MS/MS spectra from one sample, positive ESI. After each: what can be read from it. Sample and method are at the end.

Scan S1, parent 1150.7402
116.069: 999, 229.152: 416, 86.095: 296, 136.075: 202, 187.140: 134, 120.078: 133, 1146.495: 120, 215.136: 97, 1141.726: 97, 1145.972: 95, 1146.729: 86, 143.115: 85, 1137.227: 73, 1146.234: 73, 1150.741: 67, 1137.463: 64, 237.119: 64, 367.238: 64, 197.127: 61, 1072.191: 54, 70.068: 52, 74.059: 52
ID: By mass alone: 116.069 C5H10NO2+, 86.095 C5H12N+, 74.059 C3H8NO+. No formula scored well. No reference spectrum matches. Retention time: 4.6 min.

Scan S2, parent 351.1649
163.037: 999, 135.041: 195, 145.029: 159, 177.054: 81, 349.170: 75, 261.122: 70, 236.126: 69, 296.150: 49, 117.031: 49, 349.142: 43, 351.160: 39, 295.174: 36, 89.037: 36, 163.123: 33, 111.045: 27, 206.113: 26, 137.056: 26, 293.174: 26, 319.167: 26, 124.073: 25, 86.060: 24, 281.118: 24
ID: Ion formula probably C16H23N4O5+. (p = 0.51). Retention time: 2.3 min.
Peak formulas, by exact mass: 145.029 = C9H5O2+ | 163.037 = C9H7O3+ | 177.054 = C10H9O3+ | 236.126 = C13H18NO3+ | 261.122 = C14H17N2O3+ (loss of C2H6N2O2) | 351.160 = C16H23N4O5+ precursor

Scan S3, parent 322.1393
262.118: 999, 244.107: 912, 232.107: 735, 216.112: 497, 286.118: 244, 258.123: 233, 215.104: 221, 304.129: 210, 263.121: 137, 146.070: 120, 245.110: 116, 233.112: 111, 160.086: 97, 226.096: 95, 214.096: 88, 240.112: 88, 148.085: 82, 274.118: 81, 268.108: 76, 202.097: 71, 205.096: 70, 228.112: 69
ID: Likely formula C15H19N3O5 ([M+H]+, ion C15H20N3O5+). (p = 0.98). Retention time: 0.6 min.
Peak formulas, by exact mass: 146.070 = C8H8N3+ | 148.085 = C8H10N3+ | 160.086 = C9H10N3+ | 205.096 = C11H13N2O2+ | 214.096 = C12H12N3O+ | 215.104 = C14H15O2+ | 216.112 = C12H14N3O+ | 226.096 = C13H12N3O+ (loss of C2H8O4) | 228.112 = C13H14N3O+ (loss of C2H6O4) | 232.107 = C12H14N3O2+ (loss of C3H6O3) | 240.112 = C14H14N3O+ (loss of CH6O4) | 244.107 = C13H14N3O2+ (loss of C2H6O3) | 258.123 = C14H16N3O2+ (loss of CH2O2 + H2O) | 268.108 = C15H14N3O2+ (loss of 3 H2O) | 274.118 = C14H16N3O3+ (loss of CH4O2) | 286.118 = C15H16N3O3+ (loss of 2 H2O) | 304.129 = C15H18N3O4+ (loss of H2O)

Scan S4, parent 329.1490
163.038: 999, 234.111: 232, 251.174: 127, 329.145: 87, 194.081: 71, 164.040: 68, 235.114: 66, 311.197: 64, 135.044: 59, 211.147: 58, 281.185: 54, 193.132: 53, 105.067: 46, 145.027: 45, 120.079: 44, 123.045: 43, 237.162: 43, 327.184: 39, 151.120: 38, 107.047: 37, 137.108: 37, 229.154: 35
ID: Ion formula probably C18H21N2O4+. (p = 0.79). Retention time: 2.3 min.
Possible structures for C18H20N2O4 [M+H]+ (probability): O=Cc1ccn(CCCCNC(=O)C=Cc2ccc(O)c(O)c2)c1, p=0.39 | not listed, p=0.61
Peak formulas, by exact mass: 120.079 = C8H10N+ | 135.044 = C8H7O2+ | 145.027 = C9H5O2+ | 163.038 = C9H7O3+ | 193.132 = C11H17N2O+ | 194.081 = C10H12NO3+ | 211.147 = C16H19+ | 234.111 = C13H16NO3+ (loss of C5H5NO) | 329.145 = C18H21N2O4+ precursor

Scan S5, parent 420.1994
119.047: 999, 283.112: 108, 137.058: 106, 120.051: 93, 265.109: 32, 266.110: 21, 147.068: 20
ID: Likely formula C22H26O7 ([M+NH4]+, ion C22H30NO7+). (p = 0.88). Retention time: 5.1 min.
Peak formulas, by exact mass: 119.047 = C8H7O+ | 137.058 = C8H9O2+

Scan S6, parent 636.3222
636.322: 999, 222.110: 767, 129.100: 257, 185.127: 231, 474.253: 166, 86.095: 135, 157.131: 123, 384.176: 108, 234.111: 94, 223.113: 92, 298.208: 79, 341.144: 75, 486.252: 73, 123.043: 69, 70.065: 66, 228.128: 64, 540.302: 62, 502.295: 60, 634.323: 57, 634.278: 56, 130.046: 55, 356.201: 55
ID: By mass alone: 86.095 C5H12N+, 70.065 C4H8N+. No formula scored well. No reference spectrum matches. Retention time: 3.7 min.

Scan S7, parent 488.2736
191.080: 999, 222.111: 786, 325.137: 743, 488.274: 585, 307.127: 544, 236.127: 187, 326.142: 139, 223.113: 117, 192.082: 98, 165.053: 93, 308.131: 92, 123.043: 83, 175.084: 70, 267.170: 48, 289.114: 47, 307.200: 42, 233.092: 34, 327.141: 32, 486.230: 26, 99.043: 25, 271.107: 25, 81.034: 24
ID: Candidate ion formulas, none certain: C26H38N3O6+ (90% of fragment height). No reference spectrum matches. Retention time: 2.7 min.

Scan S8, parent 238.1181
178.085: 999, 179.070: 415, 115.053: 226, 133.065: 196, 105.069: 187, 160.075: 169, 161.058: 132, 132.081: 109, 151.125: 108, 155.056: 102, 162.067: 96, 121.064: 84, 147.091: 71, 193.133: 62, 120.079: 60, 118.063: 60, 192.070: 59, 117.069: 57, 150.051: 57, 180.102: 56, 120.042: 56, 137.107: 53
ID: By mass alone: 137.107 C8H13N2+, 117.069 C9H9+, 105.069 C8H9+. Candidate ion formulas, none certain: C11H16N3O3+ (72% of fragment height). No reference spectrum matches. Retention time: 1.3 min.

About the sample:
Sample origin: Solanum tuberosum
Instrument: maXis
Preparation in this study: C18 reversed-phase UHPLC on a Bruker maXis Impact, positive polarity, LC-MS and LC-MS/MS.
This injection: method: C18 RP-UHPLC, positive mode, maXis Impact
Dataset: Food potato 2018
